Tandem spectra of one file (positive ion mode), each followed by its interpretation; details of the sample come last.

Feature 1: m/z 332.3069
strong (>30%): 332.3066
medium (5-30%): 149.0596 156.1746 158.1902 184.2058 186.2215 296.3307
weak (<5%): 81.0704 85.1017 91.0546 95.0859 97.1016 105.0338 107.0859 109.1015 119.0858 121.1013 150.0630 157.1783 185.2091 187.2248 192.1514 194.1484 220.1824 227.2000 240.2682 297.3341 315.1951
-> Losses from the precursor: HCl to 296.3307. Small ions: 158.1902 C10H24N+, 156.1746 C10H22N+, 119.0858 C9H11+, 109.1015 C8H13+, 97.1016 C7H13+, 95.0859 C7H11+, 91.0546 C7H7+, 85.1017 C6H13+, 81.0704 C6H9+. Commonly read as 91.0546 (benzyl or tropylium), though other structures fit. It comes off at 5.5 min.

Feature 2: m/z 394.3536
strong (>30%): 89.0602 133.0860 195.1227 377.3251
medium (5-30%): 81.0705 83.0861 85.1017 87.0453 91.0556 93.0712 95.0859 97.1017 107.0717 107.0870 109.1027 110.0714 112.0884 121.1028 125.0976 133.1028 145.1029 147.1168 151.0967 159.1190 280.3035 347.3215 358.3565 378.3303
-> Likely formula C21H44O5 ([M+NH4]+, ion C21H48NO5+). Likely class: Organooxygen compounds. It comes off at 6.0 min.
Possible structures for C21H44O5 [M+NH4]+ (probability): 2-[2-[2-(2-tridecoxyethoxy)ethoxy]ethoxy]ethanol, CCCCCCCCCCCCCOCCOCCOCCOCCO, p=19%; none of these, p=81%
Peak formulas, by exact mass: 81.0705 = C6H9+; 83.0861 = C6H11+; 85.1017 = C6H13+; 95.0859 = C7H11+; 97.1017 = C7H13+; 147.1168 = C11H15+; 151.0967 = C6H15O4+; 195.1227 = C8H19O5+ (loss of C13H29N); 377.3251 = C21H45O5+ (loss of NH3)

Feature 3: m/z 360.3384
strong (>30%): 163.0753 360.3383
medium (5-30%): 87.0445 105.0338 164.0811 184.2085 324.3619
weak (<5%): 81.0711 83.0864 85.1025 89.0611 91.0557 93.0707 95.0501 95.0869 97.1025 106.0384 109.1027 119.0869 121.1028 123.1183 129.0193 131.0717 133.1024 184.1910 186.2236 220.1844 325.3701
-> Losses from the precursor: HCl to 324.3619. Small ions: 87.0445 C4H7O2+. It comes off at 6.3 min.

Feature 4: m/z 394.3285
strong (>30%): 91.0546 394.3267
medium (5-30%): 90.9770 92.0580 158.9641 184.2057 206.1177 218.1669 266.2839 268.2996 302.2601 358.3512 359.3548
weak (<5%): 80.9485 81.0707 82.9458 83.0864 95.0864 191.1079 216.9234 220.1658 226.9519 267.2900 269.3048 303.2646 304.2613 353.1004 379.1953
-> Losses from the precursor: HCl to 358.3512. Small ions: 91.0546 C7H7+. Commonly read as 91.0546 (benzyl or tropylium), though other structures fit. It comes off at 7.8 min.

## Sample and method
Listed for the study as a whole: Homo sapiens, environmental samples
Mass spectrometer: Orbitrap (Q-Exactive)
Preparation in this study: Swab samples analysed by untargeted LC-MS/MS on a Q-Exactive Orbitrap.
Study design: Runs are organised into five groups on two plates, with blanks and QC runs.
This injection: material: swab
